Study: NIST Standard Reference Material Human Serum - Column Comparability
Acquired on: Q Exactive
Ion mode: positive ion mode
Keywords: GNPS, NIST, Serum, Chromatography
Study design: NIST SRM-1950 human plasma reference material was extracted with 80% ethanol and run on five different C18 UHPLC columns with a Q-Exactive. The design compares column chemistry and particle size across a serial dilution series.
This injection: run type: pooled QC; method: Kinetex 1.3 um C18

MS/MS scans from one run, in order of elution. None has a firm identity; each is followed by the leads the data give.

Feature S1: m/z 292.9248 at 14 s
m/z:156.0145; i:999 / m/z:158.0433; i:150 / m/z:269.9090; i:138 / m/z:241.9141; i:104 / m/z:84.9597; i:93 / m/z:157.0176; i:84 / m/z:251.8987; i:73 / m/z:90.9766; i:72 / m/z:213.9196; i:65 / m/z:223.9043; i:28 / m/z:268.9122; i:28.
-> Likely inorganic or metal-containing ion. (p = 0.65)

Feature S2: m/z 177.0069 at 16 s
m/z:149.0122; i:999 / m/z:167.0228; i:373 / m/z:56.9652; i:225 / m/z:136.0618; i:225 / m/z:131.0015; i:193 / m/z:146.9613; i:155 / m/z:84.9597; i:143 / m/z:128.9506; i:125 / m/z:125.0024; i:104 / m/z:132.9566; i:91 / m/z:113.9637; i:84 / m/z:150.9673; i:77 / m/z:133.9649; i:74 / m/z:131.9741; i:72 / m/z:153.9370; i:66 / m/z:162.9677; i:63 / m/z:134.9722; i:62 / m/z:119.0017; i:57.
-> Likely inorganic or metal-containing ion. (p = 0.65)

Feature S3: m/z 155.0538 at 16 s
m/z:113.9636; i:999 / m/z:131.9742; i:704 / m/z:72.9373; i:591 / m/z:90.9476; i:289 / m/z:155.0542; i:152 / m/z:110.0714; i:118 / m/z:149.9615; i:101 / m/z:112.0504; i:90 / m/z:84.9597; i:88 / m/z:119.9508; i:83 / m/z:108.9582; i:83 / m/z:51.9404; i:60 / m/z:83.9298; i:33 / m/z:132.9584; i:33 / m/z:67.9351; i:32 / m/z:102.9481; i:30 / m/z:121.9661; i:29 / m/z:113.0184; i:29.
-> Likely inorganic or metal-containing ion. (p = 0.80)

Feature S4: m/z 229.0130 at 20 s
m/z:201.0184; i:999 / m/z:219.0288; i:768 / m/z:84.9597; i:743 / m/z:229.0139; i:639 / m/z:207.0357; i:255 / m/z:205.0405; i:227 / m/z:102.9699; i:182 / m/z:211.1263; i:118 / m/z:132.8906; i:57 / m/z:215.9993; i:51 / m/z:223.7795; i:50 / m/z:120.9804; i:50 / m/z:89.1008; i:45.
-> Best ion formula, uncertain: C12H5O5+.

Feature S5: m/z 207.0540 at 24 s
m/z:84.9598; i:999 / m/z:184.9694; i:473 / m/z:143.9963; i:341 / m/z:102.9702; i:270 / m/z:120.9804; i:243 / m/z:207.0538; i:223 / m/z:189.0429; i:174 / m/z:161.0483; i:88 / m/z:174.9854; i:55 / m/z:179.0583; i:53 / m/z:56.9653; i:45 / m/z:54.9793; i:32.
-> Likely calcium adduct ion: CaC6H15O5+. (p = 0.87)

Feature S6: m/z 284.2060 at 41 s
m/z:239.1488; i:999; annotation:C10H23O6+ loss of C2H7N / m/z:89.0597; i:797; annotation:C4H9O2+ / m/z:133.0858; i:578; annotation:C6H13O3+ / m/z:177.1118; i:91 / m/z:152.0763; i:60 / m/z:72.9354; i:55 / m/z:66.0738; i:55 / m/z:56.0278; i:44.
-> [M+NH4]+ of C12H26O6; best candidate, uncertain: 3,6,9,12,15-Pentaoxaheptadecan-1-ol, CCOCCOCCOCCOCCOCCO. Likely class: Organooxygen compounds. (p = 0.54).
Chance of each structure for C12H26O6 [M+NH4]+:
3,6,9,12,15-Pentaoxaheptadecan-1-ol, CCOCCOCCOCCOCCOCCO, p=54%
not listed, p=46%

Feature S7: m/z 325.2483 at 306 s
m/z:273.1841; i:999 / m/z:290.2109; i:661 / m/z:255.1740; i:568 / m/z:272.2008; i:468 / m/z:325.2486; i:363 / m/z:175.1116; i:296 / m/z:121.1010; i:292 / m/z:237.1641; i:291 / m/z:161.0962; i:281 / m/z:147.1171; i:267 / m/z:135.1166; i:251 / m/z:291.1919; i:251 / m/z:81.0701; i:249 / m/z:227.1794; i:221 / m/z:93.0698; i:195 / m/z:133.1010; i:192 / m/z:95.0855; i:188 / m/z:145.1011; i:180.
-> Losses from the precursor: H2O + NH3 to 290.2109. Formula candidates: C18H33N2O3+ (74% of fragment height). The first would be C18H32N2O3 as [M+H]+. Under C18H33N2O3+: main product ions: 290.2109 C18H28NO2+, 272.2008 C18H26NO+, 227.1794 C17H23+, 175.1116 C12H15O+, 161.0962 C11H13O+, 147.1171 C11H15+, 145.1011 C11H13+, 135.1166 C10H15+, 133.1010 C10H13+, 121.1010 C9H13+, 95.0855 C7H11+, 93.0698 C7H9+, 81.0701 C6H9+.

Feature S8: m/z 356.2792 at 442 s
m/z:227.1278; i:999; annotation:C12H19O4+ / m/z:121.0647; i:626; annotation:C8H9O+ / m/z:57.0703; i:548; annotation:C4H9+ / m/z:165.0914; i:449; annotation:C10H13O2+ / m/z:90.9768; i:430 / m/z:89.0597; i:322 / m/z:220.9347; i:193 / m/z:133.0857; i:93 / m/z:287.8849; i:91 / m/z:309.8970; i:76 / m/z:93.0702; i:76; annotation:C7H9+ / m/z:276.8821; i:47 / m/z:249.9864; i:47 / m/z:76.9378; i:42.
-> [M+NH4]+ of C20H34O4; a weak lead is CC(C)(C)CC(C)(C)c1ccc(OCCOCCOCCO)cc1 or something close to it. Likely class: Benzene and substituted derivatives. (p = 0.52).
Chance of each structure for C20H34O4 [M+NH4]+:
CC(C)(C)CC(C)(C)c1ccc(OCCOCCOCCO)cc1, p=41%
not listed, p=59%

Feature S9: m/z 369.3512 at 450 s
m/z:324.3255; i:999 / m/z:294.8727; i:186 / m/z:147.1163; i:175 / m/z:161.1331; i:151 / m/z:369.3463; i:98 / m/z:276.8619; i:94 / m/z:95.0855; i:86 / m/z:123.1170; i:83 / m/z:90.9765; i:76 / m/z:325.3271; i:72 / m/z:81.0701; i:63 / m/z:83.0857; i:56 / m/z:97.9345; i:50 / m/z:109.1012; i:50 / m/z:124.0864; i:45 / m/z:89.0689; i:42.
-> Best ion formula, uncertain: C27H45+. The call may need more than this one scan. Some main peaks are unassigned, so the spectrum may be mixed.

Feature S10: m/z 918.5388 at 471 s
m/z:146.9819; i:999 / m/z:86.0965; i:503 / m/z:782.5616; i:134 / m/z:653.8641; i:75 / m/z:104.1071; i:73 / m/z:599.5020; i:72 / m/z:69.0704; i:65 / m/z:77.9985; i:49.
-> Unknown.

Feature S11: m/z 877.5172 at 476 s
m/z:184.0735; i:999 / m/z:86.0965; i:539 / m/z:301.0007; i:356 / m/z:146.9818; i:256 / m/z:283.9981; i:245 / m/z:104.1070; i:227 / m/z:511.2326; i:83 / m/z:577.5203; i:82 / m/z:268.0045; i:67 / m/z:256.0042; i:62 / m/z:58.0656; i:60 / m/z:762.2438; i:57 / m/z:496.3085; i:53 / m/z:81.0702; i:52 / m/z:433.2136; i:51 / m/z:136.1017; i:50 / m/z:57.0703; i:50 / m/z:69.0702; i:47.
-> Unknown.

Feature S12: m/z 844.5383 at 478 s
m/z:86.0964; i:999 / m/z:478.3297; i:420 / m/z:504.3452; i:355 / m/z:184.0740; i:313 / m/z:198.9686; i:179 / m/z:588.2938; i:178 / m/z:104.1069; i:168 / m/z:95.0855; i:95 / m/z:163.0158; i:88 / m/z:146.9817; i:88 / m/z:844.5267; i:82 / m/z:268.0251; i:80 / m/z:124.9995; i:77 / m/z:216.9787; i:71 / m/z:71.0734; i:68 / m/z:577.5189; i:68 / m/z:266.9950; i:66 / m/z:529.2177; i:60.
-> No confident match or formula.

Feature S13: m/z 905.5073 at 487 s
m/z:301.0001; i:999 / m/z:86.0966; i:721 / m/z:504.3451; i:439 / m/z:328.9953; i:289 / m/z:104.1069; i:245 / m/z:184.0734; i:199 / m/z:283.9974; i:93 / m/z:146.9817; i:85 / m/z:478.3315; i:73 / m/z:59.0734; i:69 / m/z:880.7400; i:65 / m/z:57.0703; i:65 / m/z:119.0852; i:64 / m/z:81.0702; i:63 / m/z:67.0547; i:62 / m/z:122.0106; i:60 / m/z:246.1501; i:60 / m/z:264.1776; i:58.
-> No confident match or formula.

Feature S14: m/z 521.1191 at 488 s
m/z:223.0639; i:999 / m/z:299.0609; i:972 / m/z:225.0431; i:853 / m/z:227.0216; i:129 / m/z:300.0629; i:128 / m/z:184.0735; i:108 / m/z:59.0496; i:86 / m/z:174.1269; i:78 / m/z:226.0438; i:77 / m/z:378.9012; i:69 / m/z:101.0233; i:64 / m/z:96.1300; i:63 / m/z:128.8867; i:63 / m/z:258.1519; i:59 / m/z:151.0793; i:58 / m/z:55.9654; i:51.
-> Likely siloxane background ion. (p = 0.95)

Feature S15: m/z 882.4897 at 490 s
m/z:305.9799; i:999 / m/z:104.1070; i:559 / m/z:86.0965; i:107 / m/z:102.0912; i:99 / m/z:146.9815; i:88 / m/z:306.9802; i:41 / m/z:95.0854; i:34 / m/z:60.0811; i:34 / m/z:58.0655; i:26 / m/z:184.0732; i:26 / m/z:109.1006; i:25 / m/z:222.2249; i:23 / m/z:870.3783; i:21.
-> Not annotated.

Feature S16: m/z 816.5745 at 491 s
m/z:184.0734; i:999; annotation:C5H15NO4P+ / m/z:86.0965; i:238; annotation:C5H12N+ / m/z:185.0770; i:173 / m/z:146.9816; i:139 / m/z:186.0777; i:70 / m/z:124.9999; i:54; annotation:C2H6O4P+.
-> Likely the lipid PC 36:3;O2 (C44H82NO10P, [M+H]+). (p = 0.82)

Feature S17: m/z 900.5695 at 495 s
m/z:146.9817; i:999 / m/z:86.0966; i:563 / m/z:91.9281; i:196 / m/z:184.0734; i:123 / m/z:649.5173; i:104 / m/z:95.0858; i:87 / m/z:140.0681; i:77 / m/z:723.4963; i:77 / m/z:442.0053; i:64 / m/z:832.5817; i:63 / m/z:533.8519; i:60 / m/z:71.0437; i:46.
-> Not annotated.

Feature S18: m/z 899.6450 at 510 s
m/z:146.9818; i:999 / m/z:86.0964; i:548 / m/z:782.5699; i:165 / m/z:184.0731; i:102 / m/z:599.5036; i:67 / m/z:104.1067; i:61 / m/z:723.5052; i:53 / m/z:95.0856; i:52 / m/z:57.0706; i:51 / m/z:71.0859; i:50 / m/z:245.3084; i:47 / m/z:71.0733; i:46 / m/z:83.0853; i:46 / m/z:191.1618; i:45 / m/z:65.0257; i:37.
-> No confident match or formula.

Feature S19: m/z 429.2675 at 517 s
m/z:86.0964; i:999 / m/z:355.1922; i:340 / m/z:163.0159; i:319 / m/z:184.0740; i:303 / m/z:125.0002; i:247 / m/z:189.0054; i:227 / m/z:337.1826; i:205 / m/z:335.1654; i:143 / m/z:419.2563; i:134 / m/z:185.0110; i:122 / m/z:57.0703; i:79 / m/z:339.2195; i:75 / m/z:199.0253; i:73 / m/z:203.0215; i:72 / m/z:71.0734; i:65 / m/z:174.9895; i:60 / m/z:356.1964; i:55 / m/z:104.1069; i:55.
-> Unassigned.

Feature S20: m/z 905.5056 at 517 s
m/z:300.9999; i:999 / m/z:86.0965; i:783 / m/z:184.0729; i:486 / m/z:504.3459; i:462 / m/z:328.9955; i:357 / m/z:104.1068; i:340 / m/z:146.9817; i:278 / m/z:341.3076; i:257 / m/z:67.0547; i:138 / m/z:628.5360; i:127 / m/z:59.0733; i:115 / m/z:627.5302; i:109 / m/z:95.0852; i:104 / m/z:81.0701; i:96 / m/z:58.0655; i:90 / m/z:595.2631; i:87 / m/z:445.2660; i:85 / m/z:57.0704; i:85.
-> Unknown.

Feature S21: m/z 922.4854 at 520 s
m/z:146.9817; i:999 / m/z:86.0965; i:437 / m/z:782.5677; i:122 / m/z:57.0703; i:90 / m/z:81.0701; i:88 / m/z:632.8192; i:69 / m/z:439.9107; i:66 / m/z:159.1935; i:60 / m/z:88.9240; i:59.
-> No confident match or formula.

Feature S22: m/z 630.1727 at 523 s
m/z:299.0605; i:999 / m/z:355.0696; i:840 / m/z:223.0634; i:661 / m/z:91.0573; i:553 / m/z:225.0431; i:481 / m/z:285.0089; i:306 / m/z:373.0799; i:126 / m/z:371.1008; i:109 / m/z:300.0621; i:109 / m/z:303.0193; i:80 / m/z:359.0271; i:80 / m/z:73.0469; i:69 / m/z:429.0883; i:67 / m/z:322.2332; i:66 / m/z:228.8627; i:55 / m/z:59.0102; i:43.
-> Likely siloxane background ion. (p = 0.95)

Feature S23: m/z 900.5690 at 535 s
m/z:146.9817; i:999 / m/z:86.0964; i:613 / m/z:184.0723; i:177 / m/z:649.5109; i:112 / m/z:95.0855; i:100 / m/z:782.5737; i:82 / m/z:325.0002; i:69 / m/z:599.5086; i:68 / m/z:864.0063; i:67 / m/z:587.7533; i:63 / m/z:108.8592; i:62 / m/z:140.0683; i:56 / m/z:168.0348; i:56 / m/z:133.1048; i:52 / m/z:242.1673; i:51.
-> No annotation.

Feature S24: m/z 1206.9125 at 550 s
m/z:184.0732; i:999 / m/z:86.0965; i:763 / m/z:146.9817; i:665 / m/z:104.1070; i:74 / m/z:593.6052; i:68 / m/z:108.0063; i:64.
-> Not annotated.

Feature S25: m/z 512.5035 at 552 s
m/z:512.5038; i:999; annotation:C32H66NO3+ (precursor) / m/z:256.2639; i:804; annotation:C16H34NO+ / m/z:283.2627; i:757; annotation:C18H35O2+ / m/z:217.9559; i:104 / m/z:113.0191; i:90 / m/z:228.2301; i:80 / m/z:119.0801; i:73 / m/z:168.9937; i:70 / m/z:194.9420; i:67 / m/z:56.8989; i:58.
-> The ion is C32H66NO3+. This scan alone may not settle the call. (p = 0.94)
